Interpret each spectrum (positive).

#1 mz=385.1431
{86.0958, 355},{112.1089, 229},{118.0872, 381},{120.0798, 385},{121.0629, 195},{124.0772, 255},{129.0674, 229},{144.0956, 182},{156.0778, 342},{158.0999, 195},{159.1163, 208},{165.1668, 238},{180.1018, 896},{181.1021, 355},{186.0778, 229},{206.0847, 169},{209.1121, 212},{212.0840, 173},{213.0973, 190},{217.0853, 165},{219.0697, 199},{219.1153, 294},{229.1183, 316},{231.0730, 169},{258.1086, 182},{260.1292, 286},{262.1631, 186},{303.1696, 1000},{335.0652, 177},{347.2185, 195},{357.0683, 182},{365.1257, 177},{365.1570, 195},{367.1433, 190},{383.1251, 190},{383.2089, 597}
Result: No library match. Formula: undetermined. Neutral losses: C6H8O6 to 209.1121. Fragments with one fitting formula: 159.1163 C12H15+, 86.0958 C5H12N+. Often a marker: 86.0958 (leucine or isoleucine immonium); isomers are possible. Retention time: 167 s.

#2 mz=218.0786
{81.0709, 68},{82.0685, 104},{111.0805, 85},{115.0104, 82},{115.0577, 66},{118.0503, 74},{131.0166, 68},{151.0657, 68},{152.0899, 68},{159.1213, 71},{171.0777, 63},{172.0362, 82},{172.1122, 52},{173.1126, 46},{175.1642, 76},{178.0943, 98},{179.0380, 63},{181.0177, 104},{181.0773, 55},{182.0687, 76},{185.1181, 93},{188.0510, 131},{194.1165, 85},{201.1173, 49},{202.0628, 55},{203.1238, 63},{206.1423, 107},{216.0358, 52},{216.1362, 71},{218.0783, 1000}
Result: The ion is C10H13NNaO3+. This ion alone may not settle the call. Retention time: 170 s.

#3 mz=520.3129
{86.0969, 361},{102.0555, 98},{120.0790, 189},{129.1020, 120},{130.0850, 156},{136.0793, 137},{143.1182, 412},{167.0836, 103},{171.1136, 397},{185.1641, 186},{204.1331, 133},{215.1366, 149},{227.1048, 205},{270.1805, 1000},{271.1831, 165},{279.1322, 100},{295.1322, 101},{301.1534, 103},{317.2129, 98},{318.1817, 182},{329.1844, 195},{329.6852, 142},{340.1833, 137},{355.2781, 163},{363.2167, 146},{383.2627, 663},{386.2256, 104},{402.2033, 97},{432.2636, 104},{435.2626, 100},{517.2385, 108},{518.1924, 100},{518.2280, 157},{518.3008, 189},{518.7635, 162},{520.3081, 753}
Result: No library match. Formula: undetermined. Fragments with one fitting formula: 143.1182 C7H15N2O+, 129.1020 C6H13N2O+, 86.0969 C5H12N+. Often a marker: 86.0969 (leucine or isoleucine immonium); isomers are possible. Retention time: 173 s.

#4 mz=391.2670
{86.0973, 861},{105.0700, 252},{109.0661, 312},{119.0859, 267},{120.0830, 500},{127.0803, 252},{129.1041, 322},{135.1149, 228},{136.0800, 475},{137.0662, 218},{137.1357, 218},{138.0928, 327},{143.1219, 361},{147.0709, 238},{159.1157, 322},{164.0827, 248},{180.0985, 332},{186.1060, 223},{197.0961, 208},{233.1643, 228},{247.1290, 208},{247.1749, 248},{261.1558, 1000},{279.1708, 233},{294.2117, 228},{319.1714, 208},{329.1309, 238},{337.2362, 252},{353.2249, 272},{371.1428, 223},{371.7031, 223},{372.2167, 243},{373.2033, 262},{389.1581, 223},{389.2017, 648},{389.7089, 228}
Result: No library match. Formula: undetermined. Neutral losses: 3 H2O to 337.2362. Fragments with one fitting formula: 119.0859 C9H11+, 105.0700 C8H9+. Retention time: 175 s.

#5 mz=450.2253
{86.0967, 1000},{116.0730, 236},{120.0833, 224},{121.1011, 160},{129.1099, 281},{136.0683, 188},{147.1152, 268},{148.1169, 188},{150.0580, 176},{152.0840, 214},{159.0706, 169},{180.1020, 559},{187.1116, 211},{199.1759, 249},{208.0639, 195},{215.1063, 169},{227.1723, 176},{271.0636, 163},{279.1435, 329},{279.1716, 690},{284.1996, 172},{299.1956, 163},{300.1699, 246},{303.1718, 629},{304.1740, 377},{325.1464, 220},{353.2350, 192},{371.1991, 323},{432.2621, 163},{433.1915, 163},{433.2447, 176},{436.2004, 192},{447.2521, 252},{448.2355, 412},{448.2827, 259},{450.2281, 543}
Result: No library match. Tentative formulas, best first: C20H37NO8P+, score 0.18. Fragments with one fitting formula: 121.1011 C9H13+, 86.0967 C5H12N+. Often a marker: 86.0967 (leucine or isoleucine immonium); isomers are possible. Retention time: 175 s.

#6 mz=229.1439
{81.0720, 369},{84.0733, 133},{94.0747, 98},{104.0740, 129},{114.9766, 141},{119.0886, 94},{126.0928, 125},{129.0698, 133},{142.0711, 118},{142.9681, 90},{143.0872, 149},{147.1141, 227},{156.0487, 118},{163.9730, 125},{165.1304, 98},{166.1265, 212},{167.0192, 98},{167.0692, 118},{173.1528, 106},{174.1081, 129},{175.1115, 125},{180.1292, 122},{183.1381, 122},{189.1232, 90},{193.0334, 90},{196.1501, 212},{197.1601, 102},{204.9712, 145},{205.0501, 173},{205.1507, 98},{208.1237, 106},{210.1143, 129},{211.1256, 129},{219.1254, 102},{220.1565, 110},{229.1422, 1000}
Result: Ion formula probably C12H21O4+. This scan alone may not settle the call. Much of the strong signal is not assigned to this ion. Retention time: 180 s.

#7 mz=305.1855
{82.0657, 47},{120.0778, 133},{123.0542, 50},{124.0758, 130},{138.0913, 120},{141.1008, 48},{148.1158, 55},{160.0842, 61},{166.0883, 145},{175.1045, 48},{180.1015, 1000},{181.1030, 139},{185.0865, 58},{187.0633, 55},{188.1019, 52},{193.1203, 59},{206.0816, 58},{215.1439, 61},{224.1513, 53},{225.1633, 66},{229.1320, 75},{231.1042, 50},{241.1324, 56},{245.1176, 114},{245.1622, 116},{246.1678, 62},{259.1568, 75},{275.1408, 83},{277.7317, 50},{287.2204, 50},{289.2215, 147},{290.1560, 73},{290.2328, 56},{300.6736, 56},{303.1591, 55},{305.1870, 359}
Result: Fragments: 180.1015 C10H14NO2+, 124.0758 C7H10NO+. Ion formula probably C17H25N2O3+. Retention time: 181 s.

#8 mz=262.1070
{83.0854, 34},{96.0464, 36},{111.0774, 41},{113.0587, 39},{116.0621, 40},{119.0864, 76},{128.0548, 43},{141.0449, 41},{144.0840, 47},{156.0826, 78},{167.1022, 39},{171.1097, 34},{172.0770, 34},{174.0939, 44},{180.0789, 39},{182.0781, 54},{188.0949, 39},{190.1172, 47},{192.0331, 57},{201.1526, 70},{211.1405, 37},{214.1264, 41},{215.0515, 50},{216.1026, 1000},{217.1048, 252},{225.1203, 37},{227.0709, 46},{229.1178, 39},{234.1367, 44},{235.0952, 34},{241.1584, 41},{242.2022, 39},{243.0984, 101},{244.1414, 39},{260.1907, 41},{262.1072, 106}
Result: Ion C14H16NO4+, likely [M+H]+ of C14H15NO4; structure open. Retention time: 187 s.

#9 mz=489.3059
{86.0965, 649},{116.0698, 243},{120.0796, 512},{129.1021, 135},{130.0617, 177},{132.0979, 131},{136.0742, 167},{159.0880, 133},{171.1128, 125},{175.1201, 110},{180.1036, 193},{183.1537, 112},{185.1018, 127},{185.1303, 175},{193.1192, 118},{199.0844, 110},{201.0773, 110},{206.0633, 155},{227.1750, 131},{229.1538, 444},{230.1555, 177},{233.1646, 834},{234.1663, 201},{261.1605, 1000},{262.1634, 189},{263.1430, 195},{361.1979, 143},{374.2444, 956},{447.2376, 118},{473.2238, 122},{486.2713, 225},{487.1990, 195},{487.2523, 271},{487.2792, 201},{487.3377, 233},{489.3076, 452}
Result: Fragment formulas: 374.2444 C21H32N3O3+, 261.1605 C15H21N2O2+, 233.1646 C14H21N2O+, 86.0965 C5H12N+. Ion C26H41N4O5+, likely [M+H]+ of C26H40N4O5; structure open. Likely class: Polypeptides. Retention time: 194 s.

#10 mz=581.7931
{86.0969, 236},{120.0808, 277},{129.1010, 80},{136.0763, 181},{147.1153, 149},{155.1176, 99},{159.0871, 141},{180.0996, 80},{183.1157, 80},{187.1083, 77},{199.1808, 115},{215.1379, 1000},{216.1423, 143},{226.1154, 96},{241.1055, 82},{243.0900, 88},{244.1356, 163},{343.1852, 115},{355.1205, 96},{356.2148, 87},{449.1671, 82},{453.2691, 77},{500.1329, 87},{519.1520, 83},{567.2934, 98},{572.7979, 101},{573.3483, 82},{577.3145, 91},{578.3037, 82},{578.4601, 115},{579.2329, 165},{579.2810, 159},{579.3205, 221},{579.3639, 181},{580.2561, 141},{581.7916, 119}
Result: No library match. Formula: undetermined. Fragments with one fitting formula: 155.1176 C8H15N2O+, 120.0808 C8H10N+, 86.0969 C5H12N+. Often a marker: 120.0808 (phenylalanine immonium), 86.0969 (leucine or isoleucine immonium); isomers are possible. Retention time: 195 s.

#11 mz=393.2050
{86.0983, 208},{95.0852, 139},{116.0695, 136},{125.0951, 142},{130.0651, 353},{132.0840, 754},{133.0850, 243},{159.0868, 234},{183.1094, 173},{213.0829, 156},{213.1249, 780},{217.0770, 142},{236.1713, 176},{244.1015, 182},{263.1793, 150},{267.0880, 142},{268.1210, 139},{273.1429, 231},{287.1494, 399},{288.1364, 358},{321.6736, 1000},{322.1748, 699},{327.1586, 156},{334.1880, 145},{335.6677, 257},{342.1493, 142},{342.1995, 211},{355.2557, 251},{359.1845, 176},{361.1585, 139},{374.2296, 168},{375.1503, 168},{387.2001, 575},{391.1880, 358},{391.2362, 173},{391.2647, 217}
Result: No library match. Formula: undetermined. Fragments with one fitting formula: 130.0651 C9H8N+, 95.0852 C7H11+. Often a marker: 130.0651 (indole methylene); isomers are possible. Retention time: 197 s.

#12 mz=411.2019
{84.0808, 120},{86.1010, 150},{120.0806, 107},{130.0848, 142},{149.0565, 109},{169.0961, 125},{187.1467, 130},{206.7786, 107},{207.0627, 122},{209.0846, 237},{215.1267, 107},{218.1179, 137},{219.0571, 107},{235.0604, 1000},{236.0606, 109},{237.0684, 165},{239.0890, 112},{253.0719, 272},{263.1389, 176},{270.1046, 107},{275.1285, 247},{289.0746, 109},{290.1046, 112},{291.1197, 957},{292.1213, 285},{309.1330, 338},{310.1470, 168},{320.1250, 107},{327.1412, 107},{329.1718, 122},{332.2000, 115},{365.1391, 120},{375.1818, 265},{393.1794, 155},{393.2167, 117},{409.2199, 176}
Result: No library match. Formula: undetermined. Neutral losses: 2 H2O to 375.1818. Fragments with one fitting formula: 120.0806 C8H10N+, 84.0808 C5H10N+. Retention time: 202 s.

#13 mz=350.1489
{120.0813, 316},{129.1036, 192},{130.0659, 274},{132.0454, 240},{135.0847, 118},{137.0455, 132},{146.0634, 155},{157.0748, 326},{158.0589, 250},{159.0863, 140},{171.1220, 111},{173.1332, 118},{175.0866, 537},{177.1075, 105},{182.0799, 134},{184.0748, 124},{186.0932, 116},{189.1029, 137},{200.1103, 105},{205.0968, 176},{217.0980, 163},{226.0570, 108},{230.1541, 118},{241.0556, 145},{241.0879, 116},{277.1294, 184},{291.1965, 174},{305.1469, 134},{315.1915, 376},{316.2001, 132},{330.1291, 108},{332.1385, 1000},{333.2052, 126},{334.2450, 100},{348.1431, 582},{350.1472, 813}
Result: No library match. Formula: undetermined. Neutral losses: H2O to 332.1385. Fragments with one fitting formula: 137.0455 C5H5N4O+. Retention time: 204 s.

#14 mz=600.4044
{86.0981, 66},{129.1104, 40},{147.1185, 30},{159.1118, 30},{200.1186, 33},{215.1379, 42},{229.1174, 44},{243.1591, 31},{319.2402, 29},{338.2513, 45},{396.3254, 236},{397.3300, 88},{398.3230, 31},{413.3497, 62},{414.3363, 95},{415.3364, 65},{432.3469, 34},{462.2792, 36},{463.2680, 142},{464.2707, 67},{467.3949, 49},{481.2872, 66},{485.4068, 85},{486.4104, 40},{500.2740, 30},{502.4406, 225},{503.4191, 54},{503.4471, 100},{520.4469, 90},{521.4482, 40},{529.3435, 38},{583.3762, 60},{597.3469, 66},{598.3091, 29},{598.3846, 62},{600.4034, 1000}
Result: Fragments: 583.3762 C31H55N2O6S+, 520.4469 C31H58N3O3+, 503.4191 C31H55N2O3+, 415.3364 C23H47N2O2S+, 414.3363 C27H44NO2+, 338.2513 C20H36NOS+. Ion formula probably C31H58N3O6S+. Retention time: 209 s.

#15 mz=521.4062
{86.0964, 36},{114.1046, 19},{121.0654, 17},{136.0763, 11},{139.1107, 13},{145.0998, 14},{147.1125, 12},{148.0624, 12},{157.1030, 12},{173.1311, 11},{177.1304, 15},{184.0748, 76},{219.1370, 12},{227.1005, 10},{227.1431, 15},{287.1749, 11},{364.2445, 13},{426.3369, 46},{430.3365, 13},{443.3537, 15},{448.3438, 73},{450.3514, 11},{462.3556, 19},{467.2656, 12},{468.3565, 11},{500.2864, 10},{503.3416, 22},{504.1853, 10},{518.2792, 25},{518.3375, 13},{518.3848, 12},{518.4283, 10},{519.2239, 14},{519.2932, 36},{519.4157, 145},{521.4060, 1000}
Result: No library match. Formula: undetermined. Fragments with one fitting formula: 147.1125 C6H15N2O2+, 86.0964 C5H12N+. Retention time: 227 s.

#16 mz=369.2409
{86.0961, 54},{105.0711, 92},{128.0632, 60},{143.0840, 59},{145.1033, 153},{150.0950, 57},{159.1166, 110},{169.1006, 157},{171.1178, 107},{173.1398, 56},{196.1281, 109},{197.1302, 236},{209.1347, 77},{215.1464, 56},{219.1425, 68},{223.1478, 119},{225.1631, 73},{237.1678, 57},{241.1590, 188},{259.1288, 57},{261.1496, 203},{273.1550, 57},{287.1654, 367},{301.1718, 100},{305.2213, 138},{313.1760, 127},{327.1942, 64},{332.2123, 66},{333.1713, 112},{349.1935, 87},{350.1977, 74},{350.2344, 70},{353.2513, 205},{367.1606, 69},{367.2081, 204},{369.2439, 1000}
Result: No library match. Formula: undetermined. Neutral losses: C3H6 to 327.1942. Fragments with one fitting formula: 173.1398 C7H17N4O+, 169.1006 C13H13+, 159.1166 C12H15+. Retention time: 231 s.

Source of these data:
Source: Mus musculus
Instrument: maXis
Preparation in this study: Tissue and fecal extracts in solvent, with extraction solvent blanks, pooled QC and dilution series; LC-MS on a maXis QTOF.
Sample metadata: treatment: saline control; material: cecum
Project: CalTech murine model autism study
MassIVE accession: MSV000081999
